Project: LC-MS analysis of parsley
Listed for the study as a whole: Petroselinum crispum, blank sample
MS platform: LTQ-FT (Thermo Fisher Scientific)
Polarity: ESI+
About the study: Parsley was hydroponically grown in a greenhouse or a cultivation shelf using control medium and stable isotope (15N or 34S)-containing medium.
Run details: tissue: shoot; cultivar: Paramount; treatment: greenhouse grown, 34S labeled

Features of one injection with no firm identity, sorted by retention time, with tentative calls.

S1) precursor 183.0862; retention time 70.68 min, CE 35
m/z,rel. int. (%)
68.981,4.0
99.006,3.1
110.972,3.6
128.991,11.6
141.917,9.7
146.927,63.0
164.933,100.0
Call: Tentative composition C6H15O6+. A better scan would help confirm this. Some main peaks are unassigned, so the spectrum may be mixed.

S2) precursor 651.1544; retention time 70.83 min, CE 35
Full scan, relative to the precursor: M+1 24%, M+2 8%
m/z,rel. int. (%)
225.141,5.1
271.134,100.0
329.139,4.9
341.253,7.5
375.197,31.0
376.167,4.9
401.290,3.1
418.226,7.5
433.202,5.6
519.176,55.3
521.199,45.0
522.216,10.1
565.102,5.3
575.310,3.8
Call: Composition C29H31O17+; not identified further. A better scan would help confirm this.

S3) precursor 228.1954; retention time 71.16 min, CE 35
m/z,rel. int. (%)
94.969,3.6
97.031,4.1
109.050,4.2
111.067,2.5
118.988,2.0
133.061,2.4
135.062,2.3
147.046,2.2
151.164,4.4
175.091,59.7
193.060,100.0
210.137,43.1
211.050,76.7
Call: Tentative composition C13H26NO2+. A better scan would help confirm this. Some main peaks are unassigned, so the spectrum may be mixed.

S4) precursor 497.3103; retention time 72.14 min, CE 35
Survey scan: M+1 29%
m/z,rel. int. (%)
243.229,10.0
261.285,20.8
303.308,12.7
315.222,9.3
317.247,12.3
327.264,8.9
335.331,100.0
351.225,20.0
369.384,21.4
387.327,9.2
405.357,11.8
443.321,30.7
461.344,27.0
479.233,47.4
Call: Tentative composition C27H45O8+. Some main peaks are unassigned, so the spectrum may be mixed.

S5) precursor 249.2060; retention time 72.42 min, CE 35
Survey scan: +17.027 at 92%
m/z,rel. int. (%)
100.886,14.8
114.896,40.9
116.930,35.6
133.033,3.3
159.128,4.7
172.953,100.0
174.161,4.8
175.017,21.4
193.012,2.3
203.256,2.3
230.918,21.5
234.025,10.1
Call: Likely inorganic or metal-containing ion. A better scan would help confirm this. (p = 0.78)

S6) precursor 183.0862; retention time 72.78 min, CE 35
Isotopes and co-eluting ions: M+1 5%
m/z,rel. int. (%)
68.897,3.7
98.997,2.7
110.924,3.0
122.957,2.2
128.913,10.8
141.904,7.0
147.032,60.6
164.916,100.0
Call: Tentative composition C6H15O6+. Some main peaks are unassigned, so the spectrum may be mixed.

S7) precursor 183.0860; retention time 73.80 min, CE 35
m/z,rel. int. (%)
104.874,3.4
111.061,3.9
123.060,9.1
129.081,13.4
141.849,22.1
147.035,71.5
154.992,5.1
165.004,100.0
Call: Tentative composition C6H15O6+. A better scan would help confirm this. Some main peaks are unassigned, so the spectrum may be mixed.

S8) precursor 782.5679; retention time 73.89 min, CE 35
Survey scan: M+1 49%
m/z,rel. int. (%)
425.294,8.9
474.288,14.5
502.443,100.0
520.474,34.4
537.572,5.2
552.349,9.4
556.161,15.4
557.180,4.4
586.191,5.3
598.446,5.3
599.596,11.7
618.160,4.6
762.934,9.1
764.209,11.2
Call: Tentative composition C44H81NO8P+. A better scan would help confirm this.

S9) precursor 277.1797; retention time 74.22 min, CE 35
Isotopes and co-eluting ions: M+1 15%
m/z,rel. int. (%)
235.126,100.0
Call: Tentative composition C17H25O3+. A better scan would help confirm this. Some main peaks are unassigned, so the spectrum may be mixed.

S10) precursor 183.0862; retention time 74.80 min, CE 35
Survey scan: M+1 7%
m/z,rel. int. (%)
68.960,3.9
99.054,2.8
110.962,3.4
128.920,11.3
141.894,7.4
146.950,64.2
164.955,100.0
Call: Tentative composition C6H15O6+. Some main peaks are unassigned, so the spectrum may be mixed.

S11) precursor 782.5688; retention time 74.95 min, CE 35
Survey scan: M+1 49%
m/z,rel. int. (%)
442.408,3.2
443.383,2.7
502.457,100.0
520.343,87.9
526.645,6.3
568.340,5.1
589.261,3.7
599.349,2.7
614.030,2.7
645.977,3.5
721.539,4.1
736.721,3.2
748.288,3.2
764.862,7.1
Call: Tentative composition C44H81NO8P+. Class: Glycerophospholipids. (p = 0.74).
Peak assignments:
568.340: C30H51NO7P+

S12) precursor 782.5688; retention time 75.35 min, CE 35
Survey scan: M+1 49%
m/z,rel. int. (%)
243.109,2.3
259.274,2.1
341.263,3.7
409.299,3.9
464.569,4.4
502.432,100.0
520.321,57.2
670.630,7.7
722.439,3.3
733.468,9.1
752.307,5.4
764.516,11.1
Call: Tentative composition C44H81NO8P+.

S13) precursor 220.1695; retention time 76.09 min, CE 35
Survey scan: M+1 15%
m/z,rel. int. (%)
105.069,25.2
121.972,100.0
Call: Tentative composition C14H22NO+. Some main peaks are unassigned, so the spectrum may be mixed.

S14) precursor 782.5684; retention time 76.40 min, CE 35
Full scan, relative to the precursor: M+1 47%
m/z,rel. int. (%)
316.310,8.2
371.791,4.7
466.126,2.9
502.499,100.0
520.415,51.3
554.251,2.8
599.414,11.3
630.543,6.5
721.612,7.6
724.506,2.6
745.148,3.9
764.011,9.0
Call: A weak lead: PC 36:4, C44H80NO8P, [M+H]+. (p = 0.67).
Peak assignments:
502.499: C34H64NO+

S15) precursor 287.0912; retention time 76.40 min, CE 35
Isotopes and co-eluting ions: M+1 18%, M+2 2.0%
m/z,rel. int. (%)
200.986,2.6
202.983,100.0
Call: Tentative composition C16H15O5+. A better scan would help confirm this. Some main peaks are unassigned, so the spectrum may be mixed.

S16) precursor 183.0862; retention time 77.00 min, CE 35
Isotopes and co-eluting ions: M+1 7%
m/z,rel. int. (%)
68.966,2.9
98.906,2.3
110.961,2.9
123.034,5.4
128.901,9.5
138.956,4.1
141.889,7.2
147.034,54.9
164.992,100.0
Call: Tentative composition C6H15O6+. A better scan would help confirm this. Some main peaks are unassigned, so the spectrum may be mixed.

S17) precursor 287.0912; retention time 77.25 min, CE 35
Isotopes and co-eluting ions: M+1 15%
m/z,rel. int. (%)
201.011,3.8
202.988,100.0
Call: Tentative composition C16H15O5+. A better scan would help confirm this. Some main peaks are unassigned, so the spectrum may be mixed.

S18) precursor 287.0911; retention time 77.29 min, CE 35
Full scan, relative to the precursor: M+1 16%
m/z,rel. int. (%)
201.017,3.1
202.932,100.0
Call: Tentative composition C16H15O5+. A better scan would help confirm this. Some main peaks are unassigned, so the spectrum may be mixed.

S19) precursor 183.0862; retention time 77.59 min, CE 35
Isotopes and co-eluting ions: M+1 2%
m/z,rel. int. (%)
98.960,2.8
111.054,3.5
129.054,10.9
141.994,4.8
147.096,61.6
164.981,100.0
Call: Tentative composition C6H15O6+. Some main peaks are unassigned, so the spectrum may be mixed.

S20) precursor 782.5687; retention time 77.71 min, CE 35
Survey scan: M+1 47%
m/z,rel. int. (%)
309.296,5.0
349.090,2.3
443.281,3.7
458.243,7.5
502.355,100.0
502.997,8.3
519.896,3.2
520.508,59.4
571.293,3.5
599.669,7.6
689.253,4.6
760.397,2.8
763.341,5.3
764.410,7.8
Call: Tentative composition C44H81NO8P+. Class: Glycerophospholipids. (p = 0.84).
Peak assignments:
502.355: C30H48NO5+
520.508: C34H66NO2+

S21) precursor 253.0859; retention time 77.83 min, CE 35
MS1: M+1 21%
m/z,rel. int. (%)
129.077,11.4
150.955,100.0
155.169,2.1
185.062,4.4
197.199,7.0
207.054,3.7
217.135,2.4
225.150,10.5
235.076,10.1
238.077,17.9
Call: Tentative composition C16H13O3+. A better scan would help confirm this. Some main peaks are unassigned, so the spectrum may be mixed.

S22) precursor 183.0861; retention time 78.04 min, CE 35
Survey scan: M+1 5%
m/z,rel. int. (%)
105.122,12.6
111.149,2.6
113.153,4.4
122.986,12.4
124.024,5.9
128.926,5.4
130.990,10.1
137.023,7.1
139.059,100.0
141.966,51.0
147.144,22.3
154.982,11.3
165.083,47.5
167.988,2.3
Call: Tentative composition C6H15O6+. Some main peaks are unassigned, so the spectrum may be mixed.

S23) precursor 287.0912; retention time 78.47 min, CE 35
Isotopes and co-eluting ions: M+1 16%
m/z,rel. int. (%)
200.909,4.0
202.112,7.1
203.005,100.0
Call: Tentative composition C16H15O5+. A better scan would help confirm this. Some main peaks are unassigned, so the spectrum may be mixed.

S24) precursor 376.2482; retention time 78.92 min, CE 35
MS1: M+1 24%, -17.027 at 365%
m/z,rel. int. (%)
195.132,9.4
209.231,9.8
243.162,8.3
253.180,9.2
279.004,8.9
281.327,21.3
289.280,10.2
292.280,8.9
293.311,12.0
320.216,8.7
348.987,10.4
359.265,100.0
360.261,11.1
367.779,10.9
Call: Tentative composition C22H34NO4+. Some main peaks are unassigned, so the spectrum may be mixed.

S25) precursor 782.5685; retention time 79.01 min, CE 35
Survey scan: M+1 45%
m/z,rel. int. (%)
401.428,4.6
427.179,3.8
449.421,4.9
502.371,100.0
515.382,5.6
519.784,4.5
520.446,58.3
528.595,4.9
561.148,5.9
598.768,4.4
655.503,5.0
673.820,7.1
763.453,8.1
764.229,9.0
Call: Tentative composition C44H81NO8P+.

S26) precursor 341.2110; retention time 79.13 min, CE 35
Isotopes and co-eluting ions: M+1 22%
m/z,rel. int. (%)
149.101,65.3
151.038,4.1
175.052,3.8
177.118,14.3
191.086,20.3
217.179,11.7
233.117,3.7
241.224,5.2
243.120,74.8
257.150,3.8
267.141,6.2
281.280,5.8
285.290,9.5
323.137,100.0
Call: Tentative composition C22H29O3+. Some main peaks are unassigned, so the spectrum may be mixed.

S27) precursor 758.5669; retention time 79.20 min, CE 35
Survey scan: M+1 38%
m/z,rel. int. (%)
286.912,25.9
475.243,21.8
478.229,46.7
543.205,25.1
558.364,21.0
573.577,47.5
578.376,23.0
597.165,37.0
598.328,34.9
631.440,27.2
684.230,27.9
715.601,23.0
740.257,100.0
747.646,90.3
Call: Tentative composition C42H81NO8P+. A better scan would help confirm this. Some main peaks are unassigned, so the spectrum may be mixed.

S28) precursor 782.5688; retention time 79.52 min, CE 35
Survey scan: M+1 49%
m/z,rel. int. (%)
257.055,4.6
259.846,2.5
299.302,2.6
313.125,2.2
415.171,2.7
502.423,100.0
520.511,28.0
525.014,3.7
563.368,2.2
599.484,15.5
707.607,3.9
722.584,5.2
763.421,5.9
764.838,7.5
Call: Tentative composition C44H81NO8P+.

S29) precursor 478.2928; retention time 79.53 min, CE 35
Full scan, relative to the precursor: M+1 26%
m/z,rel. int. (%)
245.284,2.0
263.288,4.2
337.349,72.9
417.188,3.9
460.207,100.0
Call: Tentative composition C23H45NO7P+. A better scan would help confirm this. Some main peaks are unassigned, so the spectrum may be mixed.
